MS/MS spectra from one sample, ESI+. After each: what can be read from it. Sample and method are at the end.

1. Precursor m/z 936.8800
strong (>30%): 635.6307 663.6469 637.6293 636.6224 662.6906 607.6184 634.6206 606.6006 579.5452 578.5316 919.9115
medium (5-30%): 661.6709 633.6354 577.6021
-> Ion formula probably C59H116NO6+. What was isolated is the M+2 isotope of that ion. Elutes at 73.0 min.

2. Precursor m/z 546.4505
strong (>30%): 447.3336 [C27H45NO4+•] 529.3950
medium (5-30%): 528.5054 483.3839 [C32H51O3+] 511.4039
weak (<5%): 465.3381 510.5682 488.4229 527.6252 490.5109 486.2543 289.2549 518.5506 530.2975
-> Ion formula probably C34H60NO4+. Elutes at 73.0 min.

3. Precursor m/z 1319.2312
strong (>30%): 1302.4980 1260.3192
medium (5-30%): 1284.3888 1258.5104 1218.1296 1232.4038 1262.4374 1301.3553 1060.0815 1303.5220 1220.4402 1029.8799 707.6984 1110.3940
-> Ion formula probably C90H160NO4+. This ion alone may not settle the call. Much of the strong signal is not assigned to this ion. Elutes at 73.1 min.

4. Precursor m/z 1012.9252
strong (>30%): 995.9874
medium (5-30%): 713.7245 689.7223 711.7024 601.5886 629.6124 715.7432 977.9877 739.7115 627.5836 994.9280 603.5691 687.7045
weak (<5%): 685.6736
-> The ion is C65H122NO6+. A better scan would help confirm this. Elutes at 73.1 min.

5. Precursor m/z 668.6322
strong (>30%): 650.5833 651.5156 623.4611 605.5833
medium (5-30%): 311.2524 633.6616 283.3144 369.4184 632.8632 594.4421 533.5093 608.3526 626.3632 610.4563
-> Ion formula probably C45H82NO2+. A better scan would help confirm this. Elutes at 73.2 min.

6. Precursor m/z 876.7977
strong (>30%): 577.5793 603.6066 [C41H79O2+]
medium (5-30%): 859.8649 575.6007 579.6095 [C39H79O2+] 602.7968 605.5939
weak (<5%): 578.5470 576.6356 604.5121
-> The ion is C55H106NO6+. Class: Glycerolipids. A better scan would help confirm this. Elutes at 73.2 min.

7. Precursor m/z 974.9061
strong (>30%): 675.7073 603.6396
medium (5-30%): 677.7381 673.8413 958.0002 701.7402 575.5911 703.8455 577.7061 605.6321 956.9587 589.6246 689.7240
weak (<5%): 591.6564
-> Ion formula probably C62H120NO6+. A better scan would help confirm this. Elutes at 73.3 min.

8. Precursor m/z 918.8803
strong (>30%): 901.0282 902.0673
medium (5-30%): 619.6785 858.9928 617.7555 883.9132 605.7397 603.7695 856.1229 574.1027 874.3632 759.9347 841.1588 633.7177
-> Ion formula probably C59H116NO5+. A better scan would help confirm this. Elutes at 73.4 min.

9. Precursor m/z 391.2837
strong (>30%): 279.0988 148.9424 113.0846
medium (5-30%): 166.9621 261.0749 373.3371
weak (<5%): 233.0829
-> Ion formula probably C24H39O4+. A better scan would help confirm this. Much of the strong signal is not assigned to this ion. Elutes at 73.4 min.

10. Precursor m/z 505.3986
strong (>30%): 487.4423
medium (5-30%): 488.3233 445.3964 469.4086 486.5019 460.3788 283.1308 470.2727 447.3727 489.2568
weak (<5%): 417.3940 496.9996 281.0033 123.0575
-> Ion formula probably C30H53N2O4+. A better scan would help confirm this. Much of the strong signal is not assigned to this ion. Elutes at 73.5 min.

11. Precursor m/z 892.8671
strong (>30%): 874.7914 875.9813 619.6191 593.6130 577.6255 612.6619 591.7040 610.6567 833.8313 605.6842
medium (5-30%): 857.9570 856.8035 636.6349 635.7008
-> Ion formula probably C57H114NO5+. Elutes at 73.5 min.

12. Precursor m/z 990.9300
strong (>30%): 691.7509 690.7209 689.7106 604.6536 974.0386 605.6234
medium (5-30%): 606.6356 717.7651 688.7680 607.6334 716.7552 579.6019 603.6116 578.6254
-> Ion formula probably C63H122NO6+. What was isolated is the M+2 isotope of that ion. Elutes at 73.5 min.

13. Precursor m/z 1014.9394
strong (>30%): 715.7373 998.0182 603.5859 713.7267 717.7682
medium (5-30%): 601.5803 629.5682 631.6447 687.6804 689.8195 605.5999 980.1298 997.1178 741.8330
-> Ion formula probably C65H124NO6+. Elutes at 73.6 min.

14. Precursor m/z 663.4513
strong (>30%): 495.2657 [C30H40O4P+] 551.3278 [C34H48O4P+]
medium (5-30%): 607.3909 [C38H56O4P+] 439.2030 [C26H32O4P+]
weak (<5%): 663.4562 [C42H64O4P+ precursor]
-> [M+H]+ of C42H63O4P, probably Tris(2,4-di-tert-butylphenyl)phosphate, CC(C)(C)c1ccc(OP(=O)(Oc2ccc(C(C)(C)C)cc2C(C)(C)C)Oc2ccc(C(C)(C)C)cc2C(C)(C)C)c(C(C)(C)C)c1. Class: Organic phosphoric acids and derivatives. Elutes at 73.6 min.
Structure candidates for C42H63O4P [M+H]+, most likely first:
Tris(2,4-di-tert-butylphenyl)phosphate, CC(C)(C)c1ccc(OP(=O)(Oc2ccc(C(C)(C)C)cc2C(C)(C)C)Oc2ccc(C(C)(C)C)cc2C(C)(C)C)c(C(C)(C)C)c1: 0.80
tris(3,5-ditert-butylphenyl) phosphate, CC(C)(C)c1cc(OP(=O)(Oc2cc(C(C)(C)C)cc(C(C)(C)C)c2)Oc2cc(C(C)(C)C)cc(C(C)(C)C)c2)cc(C(C)(C)C)c1: 0.04
something else: 0.16

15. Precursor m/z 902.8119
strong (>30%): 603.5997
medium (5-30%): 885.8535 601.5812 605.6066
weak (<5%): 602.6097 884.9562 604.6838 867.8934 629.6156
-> The ion is C57H108NO6+. A better scan would help confirm this. Elutes at 73.7 min.

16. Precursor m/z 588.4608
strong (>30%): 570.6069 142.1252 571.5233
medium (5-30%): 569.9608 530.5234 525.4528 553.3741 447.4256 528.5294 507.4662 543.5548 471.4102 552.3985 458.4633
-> Ion formula probably C36H62NO5+. A better scan would help confirm this. Elutes at 73.8 min.

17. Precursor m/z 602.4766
strong (>30%): 584.4663 [C37H62NO4+] 585.4981
medium (5-30%): 156.1147 567.5287 542.4406 539.4203 472.4443 544.4829 543.6329 546.6470 528.7759 521.5100 142.1789 467.2799
-> Ion formula probably C37H64NO5+. Elutes at 73.8 min.

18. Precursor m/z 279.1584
strong (>30%): 149.0233 [C8H5O3+] 137.0962 [C9H13O+] 109.1014 [C8H13+] 201.0461 121.1012 [C9H13+] 95.0855 [C7H11+]
medium (5-30%): 123.0805 [C8H11O+] 135.1167 [C10H15+] 123.1170 [C9H15+] 219.0568 139.1116 [C9H15O+] 116.9682 149.1329 [C11H17+] 261.2188
-> Ion C16H23O4+, likely [M+H]+ of C16H22O4; structure open. Class: Benzene and substituted derivatives. Elutes at 73.8 min.
Structure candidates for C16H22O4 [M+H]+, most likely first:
Dibutyl phthalate, CCCCOC(=O)c1ccccc1C(=O)OCCCC: 0.20
Diisobutyl phthalate, CC(C)COC(=O)c1ccccc1C(=O)OCC(C)C: 0.07
MEHP, CCCCC(CC)COC(=O)c1ccccc1C(=O)O: 0.04
Octyl hydrogen phthalate, CCCCCCCCOC(=O)c1ccccc1C(=O)O: 0.04
something else: 0.65

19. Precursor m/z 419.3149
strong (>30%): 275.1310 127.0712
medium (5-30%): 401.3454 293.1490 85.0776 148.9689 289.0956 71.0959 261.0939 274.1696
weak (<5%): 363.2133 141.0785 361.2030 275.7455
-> The ion is C26H43O4+. A better scan would help confirm this. Much of the strong signal is not assigned to this ion. Elutes at 73.9 min.

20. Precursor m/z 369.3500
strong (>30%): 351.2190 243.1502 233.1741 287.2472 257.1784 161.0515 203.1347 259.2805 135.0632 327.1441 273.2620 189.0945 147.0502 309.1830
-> The ion is C27H45+. A better scan would help confirm this. Much of the strong signal is not assigned to this ion. Elutes at 74.0 min.

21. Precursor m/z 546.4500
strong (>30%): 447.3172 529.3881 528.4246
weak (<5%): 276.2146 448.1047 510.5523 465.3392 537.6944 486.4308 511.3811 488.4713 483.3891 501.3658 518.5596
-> Ion formula probably C34H60NO4+. A better scan would help confirm this. Much of the strong signal is not assigned to this ion. Elutes at 74.0 min.

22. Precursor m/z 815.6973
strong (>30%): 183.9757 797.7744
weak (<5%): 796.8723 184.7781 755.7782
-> Ion formula probably C47H96N2O6P+. Elutes at 74.1 min.

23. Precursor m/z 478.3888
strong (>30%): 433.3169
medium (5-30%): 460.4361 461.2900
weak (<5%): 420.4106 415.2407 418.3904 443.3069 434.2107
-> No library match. Ranked ion formulas (unconfirmed): C29H52NO4+, score 0.31. Elutes at 74.3 min.

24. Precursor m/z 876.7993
strong (>30%): 577.5791 603.6144
medium (5-30%): 859.8574 575.5775 [C39H75O2+] 579.6125
weak (<5%): 578.5282 605.6102 576.6158 602.8042 858.8151
-> The ion is C55H106NO6+. Class: Glycerolipids. A better scan would help confirm this. Elutes at 74.3 min.

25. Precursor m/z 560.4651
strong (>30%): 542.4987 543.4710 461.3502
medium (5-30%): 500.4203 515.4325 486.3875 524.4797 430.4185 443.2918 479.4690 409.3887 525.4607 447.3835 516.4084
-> The ion is C35H62NO4+. A better scan would help confirm this. Elutes at 74.3 min.

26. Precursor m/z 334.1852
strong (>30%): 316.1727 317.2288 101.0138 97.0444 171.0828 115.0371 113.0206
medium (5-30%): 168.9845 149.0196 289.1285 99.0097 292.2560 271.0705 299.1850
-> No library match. No confident formula. Precursor loses C2H7N to 289.1285. Elutes at 74.4 min.

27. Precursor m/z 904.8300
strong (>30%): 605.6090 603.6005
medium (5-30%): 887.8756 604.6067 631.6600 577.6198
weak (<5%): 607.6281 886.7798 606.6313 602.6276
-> The ion is C57H110NO6+. Class: Glycerolipids. A better scan would help confirm this. Elutes at 74.4 min.

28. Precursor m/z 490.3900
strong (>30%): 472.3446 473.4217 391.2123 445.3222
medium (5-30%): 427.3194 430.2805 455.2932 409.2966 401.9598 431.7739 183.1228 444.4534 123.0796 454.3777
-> Ion formula probably C30H52NO4+. A better scan would help confirm this. Much of the strong signal is not assigned to this ion. Elutes at 74.5 min.

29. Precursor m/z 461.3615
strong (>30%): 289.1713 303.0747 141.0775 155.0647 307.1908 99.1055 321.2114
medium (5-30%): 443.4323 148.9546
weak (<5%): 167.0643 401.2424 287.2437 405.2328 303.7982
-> The ion is C29H49O4+. A better scan would help confirm this. Much of the strong signal is not assigned to this ion. Elutes at 74.6 min.

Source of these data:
Sample origin: Mus musculus
Acquired on: LTQ Orbitrap Velos
Time: 1 days
Method: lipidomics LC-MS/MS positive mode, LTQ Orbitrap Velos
Material: lung
Study: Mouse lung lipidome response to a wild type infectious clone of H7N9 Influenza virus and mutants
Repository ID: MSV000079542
